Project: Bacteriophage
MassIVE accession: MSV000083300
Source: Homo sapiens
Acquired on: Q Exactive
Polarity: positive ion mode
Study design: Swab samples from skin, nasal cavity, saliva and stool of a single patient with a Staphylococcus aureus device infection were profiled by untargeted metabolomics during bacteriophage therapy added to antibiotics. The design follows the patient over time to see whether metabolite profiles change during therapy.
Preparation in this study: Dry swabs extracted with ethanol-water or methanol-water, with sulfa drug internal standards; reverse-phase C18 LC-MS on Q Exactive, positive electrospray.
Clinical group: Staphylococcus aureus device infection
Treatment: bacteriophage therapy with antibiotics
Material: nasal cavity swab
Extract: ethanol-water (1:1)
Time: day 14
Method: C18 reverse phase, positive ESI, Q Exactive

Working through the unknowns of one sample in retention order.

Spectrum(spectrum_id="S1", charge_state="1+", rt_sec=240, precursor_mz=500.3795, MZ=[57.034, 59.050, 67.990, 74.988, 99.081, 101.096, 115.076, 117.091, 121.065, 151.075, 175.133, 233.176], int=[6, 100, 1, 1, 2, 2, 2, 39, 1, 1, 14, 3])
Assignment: Likely PPG (8), CC(O)COC(C)COC(C)COC(C)COC(C)COC(C)COC(C)COC(C)CO (C24H50O9, [M+NH4]+). Likely class: Organooxygen compounds.
Fragment ions: 57.034 C3H5O+; 59.050 C3H7O+; 117.091 C6H13O2+; 175.133 C9H19O3+
Structure candidates for C24H50O9 [M+NH4]+, most likely first: PPG (8), CC(O)COC(C)COC(C)COC(C)COC(C)COC(C)COC(C)COC(C)CO, p=0.72; CC(O)COC(C)COC(C)COC(C)COCC(C)OCC(C)OCC(C)OCC(C)O, p=0.06; none of these, p=0.22

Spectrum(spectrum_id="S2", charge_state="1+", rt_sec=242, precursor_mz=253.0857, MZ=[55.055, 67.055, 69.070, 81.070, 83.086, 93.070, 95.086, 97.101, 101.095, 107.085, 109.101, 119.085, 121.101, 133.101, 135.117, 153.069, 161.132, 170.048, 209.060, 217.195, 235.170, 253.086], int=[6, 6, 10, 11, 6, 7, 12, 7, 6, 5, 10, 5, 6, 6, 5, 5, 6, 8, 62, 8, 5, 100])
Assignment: Likely formula C16H12O3 ([M+H]+, ion C16H13O3+).

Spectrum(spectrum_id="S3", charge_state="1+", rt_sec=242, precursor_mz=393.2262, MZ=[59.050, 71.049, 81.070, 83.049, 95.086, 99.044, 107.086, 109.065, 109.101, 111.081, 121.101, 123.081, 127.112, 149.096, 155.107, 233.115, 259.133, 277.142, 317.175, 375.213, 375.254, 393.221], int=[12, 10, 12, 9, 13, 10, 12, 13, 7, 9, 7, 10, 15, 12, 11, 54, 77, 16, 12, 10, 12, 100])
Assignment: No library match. No formula scored well. Small ions: 155.107 C9H15O2+, 149.096 C10H13O+, 127.112 C8H15O+, 123.081 C8H11O+, 121.101 C9H13+, 111.081 C7H11O+, 109.101 C8H13+, 109.065 C7H9O+, 107.086 C8H11+, 99.044 C5H7O2+, 95.086 C7H11+, 83.049 C5H7O+, 81.070 C6H9+, 71.049 C4H7O+, 59.050 C3H7O+.

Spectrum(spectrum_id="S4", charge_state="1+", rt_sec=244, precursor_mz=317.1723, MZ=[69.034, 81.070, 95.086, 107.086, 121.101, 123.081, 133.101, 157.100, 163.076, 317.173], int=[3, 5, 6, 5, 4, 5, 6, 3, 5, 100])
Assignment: Best ion formula, uncertain: C17H26NaO4+.
Fragment ions: 69.034 C4H5O+; 81.070 C6H9+; 95.086 C7H11+; 107.086 C8H11+; 121.101 C9H13+; 123.081 C8H11O+; 133.101 C10H13+; 157.100 C12H13+; 163.076 C10H11O2+; 317.173 C17H26NaO4+ (precursor)
Structure candidates for C17H26O4 [M+Na]+, most likely first: Cochliobolin B, CC(=O)OCC1C2C(C(=O)O)=C(C)C1(C)CCC2C(C)C, p=0.12; Phytuberin, CC(=O)OC(C)(C)C1CCC2(C)COC3(C)C=COC23C1, p=0.03; none of these, p=0.85

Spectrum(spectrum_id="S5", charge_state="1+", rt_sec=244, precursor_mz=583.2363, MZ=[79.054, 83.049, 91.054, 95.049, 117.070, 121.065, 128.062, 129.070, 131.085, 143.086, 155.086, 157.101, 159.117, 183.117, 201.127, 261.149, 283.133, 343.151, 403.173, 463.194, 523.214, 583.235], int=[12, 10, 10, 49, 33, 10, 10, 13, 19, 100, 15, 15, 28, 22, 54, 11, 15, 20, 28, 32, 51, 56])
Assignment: Best ion formula, uncertain: C26H40NaO13+.
Fragment ions: 79.054 C6H7+; 83.049 C5H7O+; 91.054 C7H7+; 95.049 C6H7O+; 117.070 C9H9+; 121.065 C8H9O+; 128.062 C10H8+•; 129.070 C10H9+; 131.085 C10H11+; 143.086 C11H11+; 155.086 C12H11+; 157.101 C12H13+; 159.117 C12H15+; 183.117 C14H15+; 201.127 C14H17O+; 261.149 C16H21O3+; 283.133 C18H19O3+; 343.151 C18H24NaO5+; 403.173 C20H28NaO7+; 463.194 C22H32NaO9+; 523.214 C24H36NaO11+ (loss of C2H4O2); 583.235 C26H40NaO13+ (precursor)

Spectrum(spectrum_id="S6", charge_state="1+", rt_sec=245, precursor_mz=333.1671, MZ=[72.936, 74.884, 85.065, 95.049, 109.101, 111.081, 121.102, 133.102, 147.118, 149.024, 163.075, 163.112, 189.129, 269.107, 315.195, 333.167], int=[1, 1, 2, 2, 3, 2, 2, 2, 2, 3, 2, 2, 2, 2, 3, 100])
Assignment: Best ion formula, uncertain: C17H26NaO5+.
Fragment ions: 85.065 C5H9O+; 95.049 C6H7O+; 109.101 C8H13+; 111.081 C7H11O+; 121.102 C9H13+; 133.102 C10H13+; 147.118 C11H15+; 149.024 C8H5O3+; 163.075 C10H11O2+; 163.112 C11H15O+; 333.167 C17H26NaO5+ (precursor)
Structure candidates for C17H26O5 [M+Na]+, most likely first: 3-Hydroxy-6,8-dimethoxy-7(11)-eremophilen-12,8-olide, COC1C2=C(C)C(=O)OC2(OC)CC2CCC(O)C(C)C21C, p=0.11; CC(C)CC12CCC3C(C)CCC4CC(=O)OC(O1)C43OO2, p=0.03; none of these, p=0.86

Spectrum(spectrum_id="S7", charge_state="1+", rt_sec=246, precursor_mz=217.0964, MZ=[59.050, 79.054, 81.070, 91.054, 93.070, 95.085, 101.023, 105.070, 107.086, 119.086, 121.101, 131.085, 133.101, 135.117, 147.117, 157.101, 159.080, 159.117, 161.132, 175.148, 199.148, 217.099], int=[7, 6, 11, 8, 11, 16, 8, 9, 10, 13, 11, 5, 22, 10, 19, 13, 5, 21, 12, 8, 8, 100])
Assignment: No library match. No formula scored well. Small ions: 133.101 C10H13+, 131.085 C10H11+, 121.101 C9H13+, 119.086 C9H11+, 107.086 C8H11+, 105.070 C8H9+, 95.085 C7H11+, 93.070 C7H9+, 91.054 C7H7+, 81.070 C6H9+, 79.054 C6H7+, 59.050 C3H7O+.

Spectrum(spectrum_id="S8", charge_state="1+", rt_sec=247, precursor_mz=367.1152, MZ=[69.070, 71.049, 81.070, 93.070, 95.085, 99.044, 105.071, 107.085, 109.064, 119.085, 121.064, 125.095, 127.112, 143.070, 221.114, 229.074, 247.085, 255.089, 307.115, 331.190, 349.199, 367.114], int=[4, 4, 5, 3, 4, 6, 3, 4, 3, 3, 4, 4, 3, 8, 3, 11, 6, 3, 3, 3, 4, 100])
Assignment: Best ion formula, uncertain: C19H20NaO6+.
Fragment ions: 69.070 C5H9+; 71.049 C4H7O+; 81.070 C6H9+; 93.070 C7H9+; 95.085 C7H11+; 99.044 C5H7O2+; 105.071 C8H9+; 107.085 C8H11+; 109.064 C7H9O+; 119.085 C9H11+; 121.064 C8H9O+; 125.095 C8H13O+; 127.112 C8H15O+; 143.070 C7H11O3+; 367.114 C19H20NaO6+ (precursor)

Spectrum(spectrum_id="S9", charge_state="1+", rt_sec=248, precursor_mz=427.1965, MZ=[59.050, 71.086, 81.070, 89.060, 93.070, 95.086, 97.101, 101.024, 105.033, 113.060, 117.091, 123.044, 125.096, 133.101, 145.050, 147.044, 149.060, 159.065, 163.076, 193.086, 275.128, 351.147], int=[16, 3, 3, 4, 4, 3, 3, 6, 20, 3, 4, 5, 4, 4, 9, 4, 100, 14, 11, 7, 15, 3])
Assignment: Best ion formula, uncertain: C21H31O9+. This ion alone may not settle the call.
Fragment ions: 59.050 C3H7O+; 101.024 C4H5O3+; 105.033 C7H5O+; 117.091 C6H13O2+; 123.044 C7H7O2+; 125.096 C8H13O+; 133.101 C10H13+; 145.050 C6H9O4+; 147.044 C9H7O2+; 149.060 C9H9O2+; 159.065 C7H11O4+; 163.076 C10H11O2+; 193.086 C11H13O3+; 275.128 C16H19O4+

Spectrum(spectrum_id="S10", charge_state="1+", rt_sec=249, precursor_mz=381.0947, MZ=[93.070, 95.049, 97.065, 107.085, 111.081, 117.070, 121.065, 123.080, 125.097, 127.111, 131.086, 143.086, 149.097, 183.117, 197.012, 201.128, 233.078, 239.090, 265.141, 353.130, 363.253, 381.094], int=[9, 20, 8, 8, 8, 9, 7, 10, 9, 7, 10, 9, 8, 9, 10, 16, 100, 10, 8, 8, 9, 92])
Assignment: Likely formula C19H18O7 ([M+Na]+, ion C19H18NaO7+). This scan alone may not settle the call.
Fragment ions: 93.070 C7H9+; 95.049 C6H7O+; 97.065 C6H9O+; 107.085 C8H11+; 111.081 C7H11O+; 117.070 C9H9+; 121.065 C8H9O+; 123.080 C8H11O+; 125.097 C8H13O+; 131.086 C10H11+; 143.086 C11H11+; 149.097 C10H13O+; 183.117 C14H15+; 233.078 C11H14NaO4+; 381.094 C19H18NaO7+ (precursor)

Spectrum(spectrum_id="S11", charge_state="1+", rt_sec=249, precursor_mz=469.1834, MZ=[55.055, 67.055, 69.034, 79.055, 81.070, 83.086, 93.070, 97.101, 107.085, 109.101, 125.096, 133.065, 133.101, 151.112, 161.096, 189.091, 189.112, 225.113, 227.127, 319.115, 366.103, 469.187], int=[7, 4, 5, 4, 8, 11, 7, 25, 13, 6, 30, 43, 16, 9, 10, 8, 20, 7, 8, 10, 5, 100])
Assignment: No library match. No formula scored well. Small ions: 151.112 C10H15O+, 133.101 C10H13+, 125.096 C8H13O+, 109.101 C8H13+, 107.085 C8H11+, 97.101 C7H13+, 93.070 C7H9+, 83.086 C6H11+, 81.070 C6H9+, 69.034 C4H5O+, 55.055 C4H7+.

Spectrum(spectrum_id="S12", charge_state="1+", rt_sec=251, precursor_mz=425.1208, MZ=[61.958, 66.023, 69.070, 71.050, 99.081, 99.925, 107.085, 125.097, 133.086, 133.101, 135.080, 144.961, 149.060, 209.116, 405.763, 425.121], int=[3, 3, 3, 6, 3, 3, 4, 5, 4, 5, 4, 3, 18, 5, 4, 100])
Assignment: Best ion formula, uncertain: C21H22NaO8+.
Fragment ions: 69.070 C5H9+; 71.050 C4H7O+; 99.081 C6H11O+; 107.085 C8H11+; 125.097 C8H13O+; 133.086 C6H13O3+; 133.101 C10H13+; 135.080 C9H11O+; 149.060 C9H9O2+; 209.116 C12H17O3+; 425.121 C21H22NaO8+ (precursor)

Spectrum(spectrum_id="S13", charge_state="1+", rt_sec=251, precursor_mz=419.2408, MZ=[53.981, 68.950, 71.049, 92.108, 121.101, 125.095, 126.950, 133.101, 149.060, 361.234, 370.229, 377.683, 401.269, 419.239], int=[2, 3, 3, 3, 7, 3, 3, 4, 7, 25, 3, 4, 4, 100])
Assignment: Best ion formula, uncertain: C22H36NaO6+.
Fragment ions: 71.049 C4H7O+; 121.101 C9H13+; 125.095 C8H13O+; 133.101 C10H13+; 149.060 C9H9O2+; 361.234 C20H34NaO4+ (loss of C2H2O2); 419.239 C22H36NaO6+ (precursor)

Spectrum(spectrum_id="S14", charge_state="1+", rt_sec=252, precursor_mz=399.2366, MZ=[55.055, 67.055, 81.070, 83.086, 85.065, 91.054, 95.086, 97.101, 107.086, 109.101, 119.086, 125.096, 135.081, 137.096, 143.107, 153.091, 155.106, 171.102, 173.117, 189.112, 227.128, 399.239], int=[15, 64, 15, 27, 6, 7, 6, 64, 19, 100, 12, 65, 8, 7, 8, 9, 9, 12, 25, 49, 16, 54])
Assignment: Likely formula C21H34O7 ([M+H]+, ion C21H35O7+).
Fragment ions: 55.055 C4H7+; 67.055 C5H7+; 81.070 C6H9+; 83.086 C6H11+; 85.065 C5H9O+; 91.054 C7H7+; 95.086 C7H11+; 97.101 C7H13+; 107.086 C8H11+; 109.101 C8H13+; 119.086 C9H11+; 125.096 C8H13O+; 135.081 C9H11O+; 137.096 C9H13O+; 143.107 C8H15O2+; 153.091 C9H13O2+; 155.106 C9H15O2+; 171.102 C9H15O3+; 173.117 C9H17O3+; 189.112 C9H17O4+; 227.128 C12H19O4+; 399.239 C21H35O7+ (precursor)

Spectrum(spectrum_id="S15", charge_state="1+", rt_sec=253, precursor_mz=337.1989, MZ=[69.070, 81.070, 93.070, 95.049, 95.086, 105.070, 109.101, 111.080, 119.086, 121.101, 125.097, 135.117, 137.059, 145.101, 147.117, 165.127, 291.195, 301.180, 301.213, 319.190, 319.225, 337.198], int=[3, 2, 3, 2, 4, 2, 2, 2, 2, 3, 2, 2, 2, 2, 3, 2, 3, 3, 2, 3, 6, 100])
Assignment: Best ion formula, uncertain: C17H30NaO5+. This scan alone may not settle the call.
Fragment ions: 69.070 C5H9+; 81.070 C6H9+; 93.070 C7H9+; 95.049 C6H7O+; 95.086 C7H11+; 105.070 C8H9+; 109.101 C8H13+; 111.080 C7H11O+; 119.086 C9H11+; 121.101 C9H13+; 125.097 C8H13O+; 135.117 C10H15+; 137.059 C8H9O2+; 145.101 C11H13+; 147.117 C11H15+; 165.127 C11H17O+; 337.198 C17H30NaO5+ (precursor)

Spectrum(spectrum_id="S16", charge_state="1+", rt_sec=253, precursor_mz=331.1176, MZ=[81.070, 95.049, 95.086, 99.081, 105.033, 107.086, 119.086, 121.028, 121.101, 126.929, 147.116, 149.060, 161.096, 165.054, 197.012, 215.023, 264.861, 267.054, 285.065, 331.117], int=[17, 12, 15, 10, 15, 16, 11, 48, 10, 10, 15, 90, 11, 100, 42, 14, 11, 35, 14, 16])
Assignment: Best ion formula, uncertain: C18H19O6+.
Fragment ions: 81.070 C6H9+; 95.049 C6H7O+; 95.086 C7H11+; 99.081 C6H11O+; 105.033 C7H5O+; 107.086 C8H11+; 119.086 C9H11+; 121.028 C7H5O2+; 121.101 C9H13+; 147.116 C11H15+; 149.060 C9H9O2+; 161.096 C11H13O+; 165.054 C9H9O3+; 331.117 C18H19O6+ (precursor)
Structure candidates for C18H18O6 [M+H]+, most likely first: O=C(OCCOCCOC(=O)c1ccc(O)cc1)c1ccccc1 (in silico), p=0.09; O=C(OCCOCCOC(=O)c1ccccc1O)c1ccccc1 (in silico), p=0.08; none of these, p=0.83

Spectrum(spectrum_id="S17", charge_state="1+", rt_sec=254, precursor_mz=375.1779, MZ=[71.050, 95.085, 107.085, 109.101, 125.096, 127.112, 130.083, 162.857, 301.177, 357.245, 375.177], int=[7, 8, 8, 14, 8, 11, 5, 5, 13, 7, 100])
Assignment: Best ion formula, uncertain: C19H28NaO6+.
Fragment ions: 71.050 C4H7O+; 95.085 C7H11+; 107.085 C8H11+; 109.101 C8H13+; 125.096 C8H13O+; 127.112 C8H15O+; 301.177 C17H26NaO3+ (loss of C2H2O3); 375.177 C19H28NaO6+ (precursor)

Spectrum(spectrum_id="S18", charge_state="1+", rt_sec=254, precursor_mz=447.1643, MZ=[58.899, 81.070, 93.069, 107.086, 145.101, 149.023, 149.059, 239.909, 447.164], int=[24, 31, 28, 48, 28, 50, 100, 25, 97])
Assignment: Best ion formula, uncertain: C23H27O9+. Likely class: Benzene and substituted derivatives. This scan alone may not settle the call.
Fragment ions: 81.070 C6H9+; 93.069 C7H9+; 107.086 C8H11+; 145.101 C11H13+; 149.023 C8H5O3+; 149.059 C9H9O2+; 447.164 C23H27O9+ (precursor)
Structure candidates for C23H26O9 [M+H]+, most likely first: O=C(OCCOCCOCCOCCOC(=O)c1ccccc1C(=O)O)c1ccccc1 (in silico), p=0.10; O=C(OCCOCCOC(=O)c1ccccc1C(=O)OCCOCCO)c1ccccc1 (in silico), p=0.05; none of these, p=0.85

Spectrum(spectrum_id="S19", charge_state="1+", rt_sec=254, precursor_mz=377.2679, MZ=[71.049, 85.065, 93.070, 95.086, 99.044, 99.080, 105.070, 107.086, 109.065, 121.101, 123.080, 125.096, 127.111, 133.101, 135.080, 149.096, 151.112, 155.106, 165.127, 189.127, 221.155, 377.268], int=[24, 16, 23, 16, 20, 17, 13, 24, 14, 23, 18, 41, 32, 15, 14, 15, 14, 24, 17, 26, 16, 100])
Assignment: Best ion formula, uncertain: C23H37O4+. This ion alone may not settle the call.
Fragment ions: 71.049 C4H7O+; 85.065 C5H9O+; 93.070 C7H9+; 95.086 C7H11+; 99.044 C5H7O2+; 99.080 C6H11O+; 105.070 C8H9+; 107.086 C8H11+; 109.065 C7H9O+; 121.101 C9H13+; 123.080 C8H11O+; 125.096 C8H13O+; 127.111 C8H15O+; 133.101 C10H13+; 135.080 C9H11O+; 149.096 C10H13O+; 151.112 C10H15O+; 155.106 C9H15O2+; 165.127 C11H17O+; 189.127 C13H17O+; 377.268 C23H37O4+ (precursor)

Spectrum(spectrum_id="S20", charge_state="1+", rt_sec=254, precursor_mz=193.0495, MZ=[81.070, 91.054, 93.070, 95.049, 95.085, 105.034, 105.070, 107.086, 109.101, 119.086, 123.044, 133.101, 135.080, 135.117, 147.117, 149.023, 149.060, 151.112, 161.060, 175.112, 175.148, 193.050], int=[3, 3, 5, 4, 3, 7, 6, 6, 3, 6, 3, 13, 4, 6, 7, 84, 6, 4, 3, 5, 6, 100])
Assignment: The ion is C10H9O4+. This scan alone may not settle the call.
Fragment ions: 93.070 C7H9+ (loss of C3O4); 95.049 C6H7O+ (loss of C4H2O3); 105.034 C7H5O+ (loss of C3H4O3); 105.070 C8H9+ (loss of C2O4); 149.023 C8H5O3+ (loss of C2H4O); 149.060 C9H9O2+ (loss of CO2); 193.050 C10H9O4+ (precursor)
Structure candidates, most likely first: 4-[(2-hydroxyethoxy)carbonyl]benzoic acid, O=C(O)c1ccc(C(=O)OCCO)cc1 as [M+H-H2O]+, p=0.12; 3,6-dioxabicyclo[6.2.2]dodeca-1(10),8,11-triene-2,7-dione, O=C1OCCOC(=O)c2ccc1cc2 as [M+H]+, p=0.06; none of these, p=0.82

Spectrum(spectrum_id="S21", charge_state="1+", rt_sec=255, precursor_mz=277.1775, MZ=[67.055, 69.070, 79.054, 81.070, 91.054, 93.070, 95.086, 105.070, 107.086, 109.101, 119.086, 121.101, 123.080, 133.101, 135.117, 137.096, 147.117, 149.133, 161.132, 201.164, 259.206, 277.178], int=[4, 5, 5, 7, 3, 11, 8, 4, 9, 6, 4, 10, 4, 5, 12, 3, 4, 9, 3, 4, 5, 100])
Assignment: Best ion formula, uncertain: C15H26NaO3+.
Fragment ions: 67.055 C5H7+; 69.070 C5H9+; 79.054 C6H7+; 81.070 C6H9+; 91.054 C7H7+; 93.070 C7H9+; 95.086 C7H11+; 105.070 C8H9+; 107.086 C8H11+; 109.101 C8H13+; 119.086 C9H11+; 121.101 C9H13+; 123.080 C8H11O+; 133.101 C10H13+; 135.117 C10H15+; 137.096 C9H13O+; 147.117 C11H15+; 149.133 C11H17+; 161.132 C12H17+; 201.164 C15H21+ (loss of H5NaO3); 277.178 C15H26NaO3+ (precursor)

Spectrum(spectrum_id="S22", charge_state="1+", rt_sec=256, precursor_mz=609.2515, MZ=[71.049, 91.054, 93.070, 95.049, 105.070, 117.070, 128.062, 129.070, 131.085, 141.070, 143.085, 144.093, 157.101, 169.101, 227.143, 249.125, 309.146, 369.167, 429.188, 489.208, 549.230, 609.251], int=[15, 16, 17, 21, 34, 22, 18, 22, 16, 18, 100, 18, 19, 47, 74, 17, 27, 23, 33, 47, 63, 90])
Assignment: Likely formula C28H42O13 ([M+Na]+, ion C28H42NaO13+).
Fragment ions: 71.049 C4H7O+; 91.054 C7H7+; 93.070 C7H9+; 95.049 C6H7O+; 105.070 C8H9+; 117.070 C9H9+; 128.062 C10H8+•; 129.070 C10H9+; 131.085 C10H11+; 141.070 C11H9+; 143.085 C11H11+; 144.093 C11H12+•; 157.101 C12H13+; 169.101 C13H13+; 227.143 C16H19O+; 249.125 C16H18NaO+; 309.146 C18H22NaO3+; 369.167 C20H26NaO5+; 429.188 C22H30NaO7+; 549.230 C26H38NaO11+ (loss of C2H4O2); 609.251 C28H42NaO13+ (precursor)
